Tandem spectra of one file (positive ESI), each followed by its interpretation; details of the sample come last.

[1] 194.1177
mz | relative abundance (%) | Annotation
80.0498 | 16 | C5H6N+ (loss of C6H10O2)
81.0338 | 3 | 
86.0602 | 5 | C4H8NO+ (loss of C7H8O)
87.0442 | 49 | C4H7O2+ (loss of C7H9N)
98.0602 | 22 | C5H8NO+ (loss of C6H8O)
105.0337 | 9 | C7H5O+ (loss of C4H11NO)
106.0370 | 12 | 
106.0653 | 17 | C7H8N+ (loss of C4H8O2)
107.0492 | 13 | C7H7O+ (loss of C4H9NO)
108.0445 | 39 | C6H6NO+ (loss of C5H10O)
109.0285 | 5 | C6H5O2+ (loss of C5H11N)
110.0602 | 8 | C6H8NO+ (loss of C5H8O)
118.0652 | 3 | 
120.0809 | 13 | C8H10N+ (loss of C3H6O2)
124.0761 | 3 | 
126.0551 | 4 | 
134.0602 | 10 | C8H8NO+ (loss of C3H8O)
135.0442 | 95 | C8H7O2+ (loss of C3H9N)
136.0759 | 34 | C8H10NO+ (loss of C3H6O)
138.0553 | 4 | C7H8NO2+ (loss of C4H8)
138.0913 | 5 | C8H12NO+ (loss of C3H4O)
148.0759 | 52 | C9H10NO+ (loss of C2H6O)
152.0708 | 17 | C8H10NO2+ (loss of C3H6)
164.0708 | 7 | C9H10NO2+ (loss of C2H6)
166.0866 | 61 | C9H12NO2+ (loss of C2H4)
176.0707 | 12 | 
177.1109 | 13 | 
194.1178 | 100 | C11H16NO2+ precursor
Result: Likely formula C11H15NO2 ([M+H]+, ion C11H16NO2+). Eluted at 340 s.
Candidates, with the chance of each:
  isoproterenol, CC(C)NCC(O)c1ccc(O)c(O)c1 as [M+H-H2O]+: 0.05
  2-phenyl-2-(propylamino)acetic acid, CCCNC(C(=O)O)c1ccccc1 as [M+H]+: 0.05
  2-phenyl-2-(propan-2-ylamino)acetic acid, CC(C)NC(C(=O)O)c1ccccc1 as [M+H]+: 0.03
  not listed: 0.87

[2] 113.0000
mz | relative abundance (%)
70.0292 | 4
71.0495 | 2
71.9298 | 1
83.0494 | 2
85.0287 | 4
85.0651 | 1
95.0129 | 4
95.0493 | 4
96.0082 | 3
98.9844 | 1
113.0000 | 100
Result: Best ion formula, uncertain: CH6O4P+. Eluted at 357 s.

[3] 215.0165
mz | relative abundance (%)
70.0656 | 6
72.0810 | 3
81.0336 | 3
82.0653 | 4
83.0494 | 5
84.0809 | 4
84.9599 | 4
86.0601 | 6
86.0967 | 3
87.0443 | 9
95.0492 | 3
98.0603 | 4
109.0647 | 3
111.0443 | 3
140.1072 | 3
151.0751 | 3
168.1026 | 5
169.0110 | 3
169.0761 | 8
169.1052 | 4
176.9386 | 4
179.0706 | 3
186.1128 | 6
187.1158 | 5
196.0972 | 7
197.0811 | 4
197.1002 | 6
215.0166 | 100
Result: Precursor loses CH2O2 to 169.0110. By mass alone: 87.0443 C4H7O2+. Eluted at 371 s.

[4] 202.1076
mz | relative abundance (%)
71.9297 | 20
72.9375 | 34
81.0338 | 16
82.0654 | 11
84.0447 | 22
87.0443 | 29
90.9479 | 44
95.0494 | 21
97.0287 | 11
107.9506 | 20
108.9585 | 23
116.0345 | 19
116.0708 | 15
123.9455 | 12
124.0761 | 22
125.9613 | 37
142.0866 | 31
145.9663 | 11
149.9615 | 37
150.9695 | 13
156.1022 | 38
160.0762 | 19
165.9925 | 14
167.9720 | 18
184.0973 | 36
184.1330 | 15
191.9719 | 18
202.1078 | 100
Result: Best ion formula, uncertain: C9H16NO4+. Eluted at 411 s.

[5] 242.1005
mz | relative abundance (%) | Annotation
70.0656 | 2 | C4H8N+ (loss of C5H9NaO5)
81.0339 | 4 | C5H5O+ (loss of C4H12NNaO4)
83.0494 | 3 | C5H7O+ (loss of C4H10NNaO4)
84.0446 | 2 | C4H6NO+ (loss of C5H11NaO4)
86.0968 | 2 | C5H12N+ (loss of C4H5NaO5)
87.0443 | 3 | C4H7O2+ (loss of C5H10NNaO3)
98.0601 | 3 | C5H8NO+ (loss of C4H9NaO4)
111.0444 | 4 | C6H7O2+ (loss of C3H10NNaO3)
112.0370 | 7 | C3H7NNaO2+ (loss of C6H10O3)
116.0707 | 2 | C5H10NO2+ (loss of C4H7NaO3)
116.9846 | 2 | 
140.0708 | 2 | C7H10NO2+ (loss of C2H7NaO3)
150.0922 | 1 | C9H12NO+ (loss of H5NaO4)
152.0714 | 2 | C8H10NO2+ (loss of CH7NaO3)
153.0527 | 6 | C6H10NaO3+ (loss of C3H7NO2)
178.0865 | 2 | 
182.0817 | 2 | C9H12NO3+ (loss of H5NaO2)
196.0615 | 2 | 
196.0972 | 2 | 
196.1338 | 2 | 
214.1083 | 4 | 
214.1438 | 2 | 
218.9801 | 2 | 
223.1644 | 2 | 
224.0910 | 15 | 
224.1268 | 4 | 
236.9909 | 2 | 
242.1007 | 100 | C9H17NNaO5+ precursor
Result: Ion formula C9H17NNaO5+; adduct and structure open. Eluted at 412 s.

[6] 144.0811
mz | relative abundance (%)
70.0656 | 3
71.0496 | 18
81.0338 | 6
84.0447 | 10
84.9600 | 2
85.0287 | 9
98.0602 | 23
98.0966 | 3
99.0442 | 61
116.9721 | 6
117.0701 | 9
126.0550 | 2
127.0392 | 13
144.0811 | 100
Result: Best ion formula, uncertain: C10H10N+. This scan alone may not settle the call. Much of the strong signal is not assigned to this ion. Eluted at 417 s.

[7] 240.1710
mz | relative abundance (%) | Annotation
81.0450 | 44 | C4H5N2+ (loss of C8H17NO2)
95.0605 | 13 | C5H7N2+ (loss of C7H15NO2)
107.0606 | 24 | C6H7N2+ (loss of C6H15NO2)
124.0872 | 29 | C6H10N3+ (loss of C6H12O2)
125.0712 | 44 | C6H9N2O+ (loss of C6H13NO)
135.0443 | 4 | 
142.0978 | 19 | C6H12N3O+ (loss of C6H10O)
222.1606 | 100 | C12H20N3O+ (loss of H2O)
240.1713 | 36 | C12H22N3O2+ precursor
Result: [M+H]+ of C12H21N3O2, probably CCCCCC(=O)NC(CO)Cc1cnc[nH]1. Likely class: Fatty Acyls. Eluted at 424 s.
Candidates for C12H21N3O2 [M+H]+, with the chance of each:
  CCCCCC(=O)NC(CO)Cc1cnc[nH]1: 0.73
  not listed: 0.27

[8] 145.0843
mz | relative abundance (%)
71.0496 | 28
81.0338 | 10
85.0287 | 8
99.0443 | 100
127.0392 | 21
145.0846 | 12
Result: By mass alone: 99.0443 C5H7O2+, 85.0287 C4H5O2+, 71.0496 C4H7O+. Eluted at 427 s.

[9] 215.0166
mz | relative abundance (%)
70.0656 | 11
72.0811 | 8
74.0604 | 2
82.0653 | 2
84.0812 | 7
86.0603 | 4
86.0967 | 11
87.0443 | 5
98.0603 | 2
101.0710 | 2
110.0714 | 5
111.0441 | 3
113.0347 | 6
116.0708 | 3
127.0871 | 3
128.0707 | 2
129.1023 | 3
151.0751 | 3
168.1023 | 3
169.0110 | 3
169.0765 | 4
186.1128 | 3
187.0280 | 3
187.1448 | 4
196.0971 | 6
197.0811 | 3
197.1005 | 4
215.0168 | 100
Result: Precursor loses CH2O2 to 169.0110. By mass alone: 87.0443 C4H7O2+. Eluted at 437 s.

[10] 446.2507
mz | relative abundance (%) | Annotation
81.0450 | 27 | C4H5N2+
95.0605 | 9 | C5H7N2+
107.0606 | 21 | C6H7N2+
124.0872 | 28 | C6H10N3+
125.0712 | 27 | C6H9N2O+
142.0978 | 25 | C6H12N3O+
248.1761 | 17 | C14H22N3O+ (loss of C6H14O7)
266.1866 | 79 | C14H24N3O2+ (loss of C6H12O6)
284.1970 | 100 | C14H26N3O3+ (loss of C6H10O5)
446.2503 | 15 | C20H36N3O8+ precursor
Result: Likely formula C20H35N3O8 ([M+H]+, ion C20H36N3O8+). Eluted at 441 s.

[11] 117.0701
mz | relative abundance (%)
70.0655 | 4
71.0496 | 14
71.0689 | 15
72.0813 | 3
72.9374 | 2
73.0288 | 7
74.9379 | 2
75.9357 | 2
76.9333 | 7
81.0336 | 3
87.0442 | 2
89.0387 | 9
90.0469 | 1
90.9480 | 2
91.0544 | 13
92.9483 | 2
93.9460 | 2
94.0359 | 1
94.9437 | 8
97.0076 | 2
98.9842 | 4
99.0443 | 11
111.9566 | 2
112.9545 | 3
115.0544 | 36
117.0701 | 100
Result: Ion formula C9H9+; adduct and structure open. This scan alone may not settle the call. Eluted at 444 s.

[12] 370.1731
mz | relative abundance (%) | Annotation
136.0620 | 20 | C5H6N5+
148.0620 | 3 | 
220.1199 | 9 | C10H14N5O+ (loss of C5H10O5)
238.1303 | 100 | C10H16N5O2+ (loss of C5H8O4)
370.1729 | 17 | C15H24N5O6+ precursor
Result: [M+H]+ of C15H23N5O6; a weak lead is CC(C)(O)C(O)CNc1ncnc2c1ncn2C1OC(CO)C(O)C1O or something close to it. Likely class: Purine nucleosides. Eluted at 447 s.
Candidates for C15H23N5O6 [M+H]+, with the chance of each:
  CC(C)(O)C(O)CNc1ncnc2c1ncn2C1OC(CO)C(O)C1O: 0.18
  OCC(CO)CCNc1ncnc2c1ncn2C1OC(CO)C(O)C1O (in silico): 0.07
  CC(O)(CO)CCNc1ncnc2c1ncn2C1OC(CO)C(O)C1O (in silico): 0.04
  not listed: 0.71

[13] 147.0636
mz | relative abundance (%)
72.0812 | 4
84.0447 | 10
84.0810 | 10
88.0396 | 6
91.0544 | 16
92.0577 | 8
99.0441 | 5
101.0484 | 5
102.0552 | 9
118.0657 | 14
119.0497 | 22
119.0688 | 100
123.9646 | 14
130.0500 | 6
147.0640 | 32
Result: Ion formula C9H8NO+; adduct and structure open. What was isolated is the M+1 isotope of that ion. Eluted at 450 s.

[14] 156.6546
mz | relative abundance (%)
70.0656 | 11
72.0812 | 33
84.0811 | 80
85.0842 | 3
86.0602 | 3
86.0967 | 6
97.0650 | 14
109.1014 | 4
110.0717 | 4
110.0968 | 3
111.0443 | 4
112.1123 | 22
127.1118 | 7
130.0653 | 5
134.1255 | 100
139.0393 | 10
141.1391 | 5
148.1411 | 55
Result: Unknown. Eluted at 451 s.

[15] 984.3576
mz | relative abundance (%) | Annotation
79.0546 | 9 | C6H7+
98.0603 | 8 | C5H8NO+
107.0494 | 3 | 
117.0337 | 7 | C8H5O+
125.0600 | 30 | C7H9O2+
142.0866 | 67 | C7H12NO2+
145.0287 | 35 | C9H5O2+
160.0972 | 62 | C7H14NO3+
177.0550 | 100 | C10H9O3+
321.0972 | 4 | C16H17O7+
322.1500 | 11 | C13H24NO8+
339.1083 | 6 | C16H19O8+
Result: Best ion formula, uncertain: C41H62NO26+. Eluted at 451 s.

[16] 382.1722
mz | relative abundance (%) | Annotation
72.0448 | 4 | 
85.0287 | 3 | 
85.0651 | 4 | 
86.0967 | 4 | 
90.0552 | 61 | C3H8NO2+
98.0238 | 5 | C4H4NO2+
103.0755 | 3 | 
110.0716 | 4 | 
116.0344 | 11 | C4H6NO3+
124.0759 | 9 | C7H10NO+
142.0867 | 5 | C7H12NO2+
156.0770 | 3 | 
184.0972 | 17 | C9H14NO3+ (loss of C6H14O7)
202.1077 | 28 | C9H16NO4+ (loss of C6H12O6)
220.1186 | 100 | C9H18NO5+ (loss of C6H10O5)
Result: [M+H]+ of C15H27NO10; a weak lead is CC(C)(COC1OC(CO)C(O)C(O)C1O)C(O)C(=O)NCCC(=O)O or something close to it. Likely class: Fatty Acyls. Eluted at 452 s.
Candidates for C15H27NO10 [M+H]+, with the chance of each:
  CC(C)(COC1OC(CO)C(O)C(O)C1O)C(O)C(=O)NCCC(=O)O: 0.23
  not listed: 0.77

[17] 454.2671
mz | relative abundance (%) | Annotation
70.0655 | 96 | C4H8N+
141.1024 | 35 | C7H13N2O+
169.0975 | 37 | C8H13N2O2+
169.1337 | 3 | 
215.1396 | 100 | C10H19N2O3+
222.1241 | 4 | 
240.1348 | 9 | C11H18N3O3+
286.1761 | 11 | C13H24N3O4+ (loss of C8H12N2O2)
454.2682 | 13 | C21H36N5O6+ precursor
Result: [M+H]+ of C21H35N5O6; probably CC(N)C(=O)N1CCCC1C(=O)NC(C)C(=O)N1CCCC1C(=O)NC(C(=O)O)C(C)C or a near isomer. Likely class: Polypeptides. Eluted at 452 s.
Candidates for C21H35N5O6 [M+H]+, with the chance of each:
  CC(N)C(=O)N1CCCC1C(=O)NC(C)C(=O)N1CCCC1C(=O)NC(C(=O)O)C(C)C: 0.75
  not listed: 0.25

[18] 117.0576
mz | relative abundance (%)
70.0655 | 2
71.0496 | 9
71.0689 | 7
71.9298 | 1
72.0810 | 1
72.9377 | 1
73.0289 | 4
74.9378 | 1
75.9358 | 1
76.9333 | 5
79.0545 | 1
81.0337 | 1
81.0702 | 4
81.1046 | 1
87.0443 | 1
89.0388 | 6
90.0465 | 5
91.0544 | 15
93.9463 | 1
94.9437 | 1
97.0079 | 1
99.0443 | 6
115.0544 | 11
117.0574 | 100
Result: Precursor loses HCN to 90.0465. By mass alone: 89.0388 C7H5+. Eluted at 452 s.

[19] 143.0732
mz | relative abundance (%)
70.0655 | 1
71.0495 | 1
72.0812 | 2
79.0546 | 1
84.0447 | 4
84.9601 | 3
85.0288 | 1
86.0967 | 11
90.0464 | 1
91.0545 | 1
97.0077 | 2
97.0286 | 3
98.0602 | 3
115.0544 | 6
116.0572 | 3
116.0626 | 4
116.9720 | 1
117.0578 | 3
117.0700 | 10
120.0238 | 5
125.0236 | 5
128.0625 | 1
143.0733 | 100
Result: Precursor loses HCN to 116.0626. By mass alone: 115.0544 C9H7+. Eluted at 452 s.

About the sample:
Organism: Solanum lycopersicum
Acquired on: Q Exactive
Extract: methanol-water (1:1)
Material: Seed
Method: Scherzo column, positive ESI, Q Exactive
Study: Tomato Endophyte Positive Mode
Tags: Tomato, Endophyte
